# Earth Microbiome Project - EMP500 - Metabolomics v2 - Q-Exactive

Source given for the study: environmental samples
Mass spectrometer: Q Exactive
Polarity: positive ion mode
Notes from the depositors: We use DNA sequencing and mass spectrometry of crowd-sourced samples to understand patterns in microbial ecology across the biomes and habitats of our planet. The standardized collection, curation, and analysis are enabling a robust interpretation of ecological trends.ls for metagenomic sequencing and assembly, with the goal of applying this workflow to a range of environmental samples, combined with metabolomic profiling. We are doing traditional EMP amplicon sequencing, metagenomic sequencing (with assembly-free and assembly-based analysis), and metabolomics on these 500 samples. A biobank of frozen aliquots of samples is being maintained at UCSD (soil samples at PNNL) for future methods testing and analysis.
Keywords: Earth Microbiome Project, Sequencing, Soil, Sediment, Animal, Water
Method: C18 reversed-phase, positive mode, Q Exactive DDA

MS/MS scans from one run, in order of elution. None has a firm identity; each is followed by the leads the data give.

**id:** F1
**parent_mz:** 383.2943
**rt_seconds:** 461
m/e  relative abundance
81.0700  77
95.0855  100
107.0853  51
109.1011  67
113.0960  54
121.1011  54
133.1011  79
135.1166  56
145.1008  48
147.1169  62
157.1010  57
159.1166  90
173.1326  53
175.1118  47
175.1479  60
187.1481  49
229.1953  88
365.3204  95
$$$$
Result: By mass alone: 173.1326 C13H17+, 159.1166 C12H15+, 157.1010 C12H13+, 147.1169 C11H15+, 145.1008 C11H13+, 135.1166 C10H15+, 133.1011 C10H13+, 121.1011 C9H13+, 113.0960 C7H13O+, 109.1011 C8H13+, 107.0853 C8H11+, 95.0855 C7H11+, 81.0700 C6H9+. No confident formula. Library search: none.

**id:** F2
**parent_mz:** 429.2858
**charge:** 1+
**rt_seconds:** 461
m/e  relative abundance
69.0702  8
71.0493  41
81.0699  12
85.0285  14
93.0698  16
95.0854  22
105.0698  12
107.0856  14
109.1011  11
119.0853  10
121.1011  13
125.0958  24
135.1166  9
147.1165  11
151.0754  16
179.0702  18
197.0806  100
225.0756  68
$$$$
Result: Ion C23H41O7+, likely [M+H]+ of C23H40O7; structure open. A better scan would help confirm this.
Peak assignments: 69.0702: C5H9+; 71.0493: C4H7O+; 81.0699: C6H9+; 85.0285: C4H5O2+; 93.0698: C7H9+; 95.0854: C7H11+; 105.0698: C8H9+; 107.0856: C8H11+; 109.1011: C8H13+; 119.0853: C9H11+; 121.1011: C9H13+; 125.0958: C8H13O+; 135.1166: C10H15+; 147.1165: C11H15+; 151.0754: C9H11O2+; 179.0702: C10H11O3+; 197.0806: C10H13O4+; 225.0756: C11H13O5+

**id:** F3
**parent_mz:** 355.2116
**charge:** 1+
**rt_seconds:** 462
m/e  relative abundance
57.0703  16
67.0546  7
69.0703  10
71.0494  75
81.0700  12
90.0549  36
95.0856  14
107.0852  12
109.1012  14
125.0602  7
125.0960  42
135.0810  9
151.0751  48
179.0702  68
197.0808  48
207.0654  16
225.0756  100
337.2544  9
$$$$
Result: Ion C19H31O6+, likely [M+H]+ of C19H30O6; structure open.
Peak assignments: 57.0703: C4H9+; 67.0546: C5H7+; 69.0703: C5H9+; 71.0494: C4H7O+; 81.0700: C6H9+; 95.0856: C7H11+; 107.0852: C8H11+; 109.1012: C8H13+; 125.0602: C7H9O2+; 125.0960: C8H13O+; 135.0810: C9H11O+; 151.0751: C9H11O2+; 179.0702: C10H11O3+; 197.0808: C10H13O4+; 225.0756: C11H13O5+
